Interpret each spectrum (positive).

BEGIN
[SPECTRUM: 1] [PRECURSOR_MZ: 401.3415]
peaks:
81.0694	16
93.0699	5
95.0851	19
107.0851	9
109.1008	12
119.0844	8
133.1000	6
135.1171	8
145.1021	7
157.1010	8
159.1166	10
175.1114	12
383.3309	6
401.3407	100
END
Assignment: Precursor loses H2O to 383.3309. [M+H]+ of C27H44O2; best candidate, uncertain: 7-Oxocholesterol, CC(C)CCCC(C)C1CCC2C3C(=O)C=C4CC(O)CCC4(C)C3CCC12C. RT = 1013 s.
Structure candidates for C27H44O2 [M+H]+, most likely first: 0.59 7-Oxocholesterol, CC(C)CCCC(C)C1CCC2C3C(=O)C=C4CC(O)CCC4(C)C3CCC12C; 0.41 none of these

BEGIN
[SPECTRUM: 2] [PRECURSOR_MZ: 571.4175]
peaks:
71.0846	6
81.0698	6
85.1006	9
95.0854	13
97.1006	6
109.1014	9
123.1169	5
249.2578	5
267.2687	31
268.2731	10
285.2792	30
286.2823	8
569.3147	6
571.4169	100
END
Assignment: Low-mass fragments fit 109.1014 C8H13+, 95.0854 C7H11+, 85.1006 C6H13+. RT = 1033 s

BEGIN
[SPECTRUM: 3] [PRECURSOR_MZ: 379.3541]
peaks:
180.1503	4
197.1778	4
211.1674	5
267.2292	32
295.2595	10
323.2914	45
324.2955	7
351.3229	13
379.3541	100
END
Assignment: Precursor loses C2H4 to 351.3229, C4H8 to 323.2914. C21H43N6+; most likely C21H42N6 as [M+H]+. No structure assigned. RT = 1039 s.
Structure candidates for C21H42N6 [M+H]+, most likely first: 0.17 CCCCN(CC)c1nc(N(CC)CC)nc(N(CCCC)CCCC)n1 (in silico); 0.07 CCCCN(CCCC)c1nc(N(CC)CC)nc(N(CCC)CCC)n1; 0.76 none of these

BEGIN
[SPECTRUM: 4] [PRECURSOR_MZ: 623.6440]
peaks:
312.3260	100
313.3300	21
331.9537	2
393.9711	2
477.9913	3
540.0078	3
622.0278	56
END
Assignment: Ion formula probably C40H83N2O2+. RT = 1050 s

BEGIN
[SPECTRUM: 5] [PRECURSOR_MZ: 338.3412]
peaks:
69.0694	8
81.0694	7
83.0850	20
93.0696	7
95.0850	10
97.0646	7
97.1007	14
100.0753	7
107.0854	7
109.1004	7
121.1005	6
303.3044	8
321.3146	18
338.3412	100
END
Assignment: Precursor loses NH3 to 321.3146, H2O + NH3 to 303.3044. C22H44NO+; most likely C22H43NO as [M+H]+. No structure assigned. RT = 1064 s

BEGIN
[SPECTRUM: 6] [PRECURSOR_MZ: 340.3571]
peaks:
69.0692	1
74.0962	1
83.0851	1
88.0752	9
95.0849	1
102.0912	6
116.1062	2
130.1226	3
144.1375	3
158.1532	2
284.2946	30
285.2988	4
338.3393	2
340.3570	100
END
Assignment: Precursor loses C4H8 to 284.2946. C22H46NO+; most likely C22H45NO as [M+H]+. No structure assigned. RT = 1087 s.
Structure candidates for C22H45NO [M+H]+, most likely first: 0.23 N-butyloctadecanamide, CCCCCCCCCCCCCCCCCC(=O)NCCCC; 0.77 none of these

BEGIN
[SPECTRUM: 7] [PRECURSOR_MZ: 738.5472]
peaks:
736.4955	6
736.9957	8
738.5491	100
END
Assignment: The ion is C40H77NNaO9+. This ion alone may not settle the call. RT = 1122 s

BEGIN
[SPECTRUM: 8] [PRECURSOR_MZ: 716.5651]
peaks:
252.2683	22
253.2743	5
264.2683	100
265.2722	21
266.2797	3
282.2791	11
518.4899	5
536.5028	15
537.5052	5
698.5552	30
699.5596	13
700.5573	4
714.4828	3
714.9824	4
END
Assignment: Precursor loses H2O to 698.5552, C6H12O6 to 536.5028. A weak lead: HexCer 34:1;O3, C40H77NO9, [M+H]+. RT = 1124 s

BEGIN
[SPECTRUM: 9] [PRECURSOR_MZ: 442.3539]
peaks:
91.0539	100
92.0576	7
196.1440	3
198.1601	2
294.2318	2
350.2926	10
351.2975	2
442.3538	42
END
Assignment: Low-mass fragments fit 91.0539 C7H7+. RT = 1141 s

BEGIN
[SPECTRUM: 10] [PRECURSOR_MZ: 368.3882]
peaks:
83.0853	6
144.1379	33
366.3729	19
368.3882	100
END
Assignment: The ion is C24H50NO+. RT = 1145 s.
Structure candidates for C24H50NO [M]+, most likely first: 0.30 cethexonium, CCCCCCCCCCCCCCCC[N+](C)(C)C1CCCCC1O; 0.70 none of these

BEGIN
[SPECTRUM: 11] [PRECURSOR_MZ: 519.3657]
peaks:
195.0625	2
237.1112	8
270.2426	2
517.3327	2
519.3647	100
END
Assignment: Ion formula probably C29H52NaO6+. This scan alone may not settle the call. RT = 1152 s

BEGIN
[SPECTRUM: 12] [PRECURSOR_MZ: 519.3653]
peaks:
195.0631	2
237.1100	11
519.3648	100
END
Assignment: Ion formula probably C29H52NaO6+. RT = 1155 s

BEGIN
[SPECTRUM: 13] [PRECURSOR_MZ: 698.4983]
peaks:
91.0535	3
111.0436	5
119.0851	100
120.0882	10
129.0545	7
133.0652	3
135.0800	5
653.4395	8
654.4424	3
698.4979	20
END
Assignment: Ion formula probably C42H68NO7+. This scan alone may not settle the call. RT = 1157 s.
Structure candidates for C42H64O7 [M+NH4]+, most likely first: 0.21 CCCCCCCCCCCCCCCCCC(=O)OCC(O)C1OC(c2ccc(C)c(C)c2)OC2COC(c3ccc(C)c(C)c3)OC21; 0.79 none of these

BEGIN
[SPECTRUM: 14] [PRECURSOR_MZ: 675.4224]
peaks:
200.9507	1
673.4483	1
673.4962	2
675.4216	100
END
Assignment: Ion formula probably C40H60NaO7+. This ion alone may not settle the call. RT = 1157 s

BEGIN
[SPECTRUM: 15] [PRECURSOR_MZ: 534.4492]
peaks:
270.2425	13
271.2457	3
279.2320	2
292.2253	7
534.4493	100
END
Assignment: C31H61NNaO4+; most likely C31H61NO4 as [M+Na]+. No structure assigned. This ion alone may not settle the call. RT = 1169 s

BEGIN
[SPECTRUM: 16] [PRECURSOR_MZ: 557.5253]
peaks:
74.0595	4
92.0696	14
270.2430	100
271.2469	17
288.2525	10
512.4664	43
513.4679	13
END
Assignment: Precursor loses C2H7N to 512.4664. Ion formula probably C33H69N2O4+. RT = 1171 s

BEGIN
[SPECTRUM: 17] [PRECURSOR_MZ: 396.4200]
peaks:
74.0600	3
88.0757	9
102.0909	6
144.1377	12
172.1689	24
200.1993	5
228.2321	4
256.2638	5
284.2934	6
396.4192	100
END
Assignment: Tentatively N-octyloctadecanamide, CCCCCCCCCCCCCCCCCC(=O)NCCCCCCCC or a related isomer (C26H53NO, [M+H]+). RT = 1201 s.
Structure candidates for C26H53NO [M+H]+, most likely first: 0.13 N-octyloctadecanamide, CCCCCCCCCCCCCCCCCC(=O)NCCCCCCCC; 0.12 N-hexadecyldecanamide, CCCCCCCCCCCCCCCCNC(=O)CCCCCCCCC; 0.07 16-methyl-N-octylheptadecanamide, CCCCCCCCNC(=O)CCCCCCCCCCCCCCC(C)C; 0.04 N,N-dioctyldecanamide, CCCCCCCCCC(=O)N(CCCCCCCC)CCCCCCCC; 0.64 none of these

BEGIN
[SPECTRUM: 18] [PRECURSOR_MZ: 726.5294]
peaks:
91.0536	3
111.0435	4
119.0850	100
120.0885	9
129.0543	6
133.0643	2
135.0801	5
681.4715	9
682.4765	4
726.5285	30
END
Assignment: Low-mass fragments fit 129.0543 C6H9O3+, 119.0850 C9H11+. Tentative formulas, best first: C44H72NO7+, score 0.83. The first would be C44H71NO7 as [M+H]+. RT = 1204 s

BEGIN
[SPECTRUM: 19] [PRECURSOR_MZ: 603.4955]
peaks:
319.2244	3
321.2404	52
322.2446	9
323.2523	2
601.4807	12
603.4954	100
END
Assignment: C36H68NaO5+; most likely C36H68O5 as [M+Na]+. No structure assigned. RT = 1222 s.
Structure candidates for C36H68O5 [M+Na]+, most likely first: 0.25 12-[(Z,12R)-12-hydroxyoctadec-9-enoyl]oxyoctadecanoic acid, CCCCCCC(O)CC=CCCCCCCCC(=O)OC(CCCCCC)CCCCCCCCCCC(=O)O; 0.07 [(Z,12R)-12-hydroxyoctadec-9-enoyl] 12-hydroxyoctadecanoate, CCCCCCC(O)CC=CCCCCCCCC(=O)OC(=O)CCCCCCCCCCC(O)CCCCCC; 0.68 none of these

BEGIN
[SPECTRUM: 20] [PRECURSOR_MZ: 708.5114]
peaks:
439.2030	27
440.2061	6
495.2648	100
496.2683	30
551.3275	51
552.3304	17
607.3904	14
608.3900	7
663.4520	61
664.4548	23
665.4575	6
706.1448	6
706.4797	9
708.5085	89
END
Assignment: Precursor loses C2H7N to 663.4520. Tentative formulas, best first: C44H71NO4P+, score 0.09. RT = 1336 s

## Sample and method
Acquired on: impact II
Sample: method: positive mode, impact II; run type: blank
Dataset: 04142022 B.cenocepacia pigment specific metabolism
